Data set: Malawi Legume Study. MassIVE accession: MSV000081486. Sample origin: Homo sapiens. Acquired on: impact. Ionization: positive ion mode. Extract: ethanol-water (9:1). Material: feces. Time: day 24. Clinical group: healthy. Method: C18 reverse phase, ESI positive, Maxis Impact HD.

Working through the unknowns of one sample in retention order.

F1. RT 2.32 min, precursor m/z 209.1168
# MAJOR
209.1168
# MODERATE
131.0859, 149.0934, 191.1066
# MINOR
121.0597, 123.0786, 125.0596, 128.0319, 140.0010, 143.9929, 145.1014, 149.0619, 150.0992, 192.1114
Best ion formula, uncertain: C12H17O3+.

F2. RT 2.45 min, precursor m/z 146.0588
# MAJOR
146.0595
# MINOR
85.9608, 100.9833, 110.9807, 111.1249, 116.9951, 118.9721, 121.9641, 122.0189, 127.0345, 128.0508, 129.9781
Composition C9H8NO+; not identified further. A better scan would help confirm this.

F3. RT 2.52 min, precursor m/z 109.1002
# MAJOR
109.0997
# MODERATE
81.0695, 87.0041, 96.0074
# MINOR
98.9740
Best ion formula, uncertain: C8H13+. A better scan would help confirm this.

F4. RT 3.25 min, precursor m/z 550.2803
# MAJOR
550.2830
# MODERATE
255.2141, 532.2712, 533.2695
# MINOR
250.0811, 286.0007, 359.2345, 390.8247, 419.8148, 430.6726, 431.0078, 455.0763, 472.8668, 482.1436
Best ion formula, uncertain: C27H45NNaO7S+. Another ion of the same compound would help confirm this.

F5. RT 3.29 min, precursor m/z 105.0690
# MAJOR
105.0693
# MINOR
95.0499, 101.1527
Composition C8H9+; not identified further. A better scan would help confirm this.

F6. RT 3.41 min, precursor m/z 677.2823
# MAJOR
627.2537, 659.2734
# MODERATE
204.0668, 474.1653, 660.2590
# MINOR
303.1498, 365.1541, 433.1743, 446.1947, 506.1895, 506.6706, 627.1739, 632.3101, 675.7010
Best ion formula, uncertain: C35H41N4O10+. This spectrum alone may not be enough to confirm it.
Peak formulas, by exact mass: 204.0668 C11H10NO3+; 474.1653 C26H24N3O6+; 506.1895 C27H28N3O7+; 659.2734 C35H39N4O9+ loss of H2O; 660.2590 C35H38N3O10+ loss of NH3

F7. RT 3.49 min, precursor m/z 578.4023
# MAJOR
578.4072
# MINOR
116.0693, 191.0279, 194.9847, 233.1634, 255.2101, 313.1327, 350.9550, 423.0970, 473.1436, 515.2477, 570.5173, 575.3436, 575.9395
Best ion formula, uncertain: C33H56NO7+. A better scan would help confirm this.

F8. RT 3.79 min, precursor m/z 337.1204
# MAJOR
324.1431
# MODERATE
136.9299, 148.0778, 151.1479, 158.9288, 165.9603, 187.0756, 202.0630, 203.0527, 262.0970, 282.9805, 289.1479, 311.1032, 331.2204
Best ion formula, uncertain: C17H18N2NaO4+. Another ion of the same compound would help confirm this.

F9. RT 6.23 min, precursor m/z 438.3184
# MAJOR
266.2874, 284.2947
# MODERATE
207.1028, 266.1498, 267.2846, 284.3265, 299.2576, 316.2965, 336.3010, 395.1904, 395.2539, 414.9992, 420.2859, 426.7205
Best ion formula, uncertain: C25H44NO5+. A better scan would help confirm this.

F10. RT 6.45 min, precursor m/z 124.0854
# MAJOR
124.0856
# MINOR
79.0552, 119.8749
Best ion formula, uncertain: C4H11N3Na+. A better scan would help confirm this.

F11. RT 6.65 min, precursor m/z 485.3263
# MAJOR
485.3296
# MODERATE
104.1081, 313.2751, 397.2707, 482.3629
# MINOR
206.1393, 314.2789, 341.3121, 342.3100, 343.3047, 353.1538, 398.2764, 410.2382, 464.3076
Fragments with one fitting formula: 104.1081 C5H14NO+.

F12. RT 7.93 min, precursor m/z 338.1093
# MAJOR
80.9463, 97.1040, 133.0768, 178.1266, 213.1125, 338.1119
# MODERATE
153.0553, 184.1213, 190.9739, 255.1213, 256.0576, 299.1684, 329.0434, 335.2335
Best ion formula, uncertain: C18H18NaO5+. The selected precursor is its M+1 isotope peak.

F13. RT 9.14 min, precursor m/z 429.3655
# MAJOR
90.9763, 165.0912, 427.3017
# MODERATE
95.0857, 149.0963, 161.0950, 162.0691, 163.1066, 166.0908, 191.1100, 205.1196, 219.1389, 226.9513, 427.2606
Fragments with one fitting formula: 163.1066 C6H15N2O3+, 95.0857 C7H11+.

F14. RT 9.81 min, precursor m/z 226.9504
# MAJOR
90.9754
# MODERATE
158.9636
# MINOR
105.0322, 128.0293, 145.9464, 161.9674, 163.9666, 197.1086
Reads as inorganic or metal-containing ion.

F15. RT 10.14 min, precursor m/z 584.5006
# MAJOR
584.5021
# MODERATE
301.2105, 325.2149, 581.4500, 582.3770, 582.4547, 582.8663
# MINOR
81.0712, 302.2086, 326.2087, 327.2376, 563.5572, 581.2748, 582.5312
Fragments with one fitting formula: 81.0712 C6H9+.

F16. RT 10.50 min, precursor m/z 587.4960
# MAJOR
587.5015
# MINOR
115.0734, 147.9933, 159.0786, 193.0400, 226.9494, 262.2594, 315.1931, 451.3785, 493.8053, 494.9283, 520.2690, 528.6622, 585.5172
Best ion formula, uncertain: C36H68NaO4+. Another ion of the same compound would help confirm this.
